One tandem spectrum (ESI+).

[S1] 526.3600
526.3583 100 C29H52NO5S+ (precursor)
473.3094 37 C29H45O3S+ (2 H2O + NH3 lost)
95.0856 36 C7H11+
107.0856 32 C8H11+
81.0701 31 C6H9+
109.1013 27 C8H13+
121.1012 27
159.1169 26 C12H15+
93.0700 25 C7H9+
119.0855 24 C9H11+
145.1012 24 C11H13+
83.0856 23 C6H11+
455.2993 21 C29H43O2S+ (H9NO3 lost)
180.1018 19 C10H14NO2+
Call: Best ion formula, uncertain: C29H52NO5S+. This scan alone may not settle the call. RT 239 s.

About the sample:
Organism or sample type: Homo sapiens
Mass spectrometer: Q Exactive
Clinical group: healthy
Extract: ethanol-water (9:1)
Method: C18 positive ESI, Q Exactive
Material: feces
Project: Amerindians UrbanizationGradient
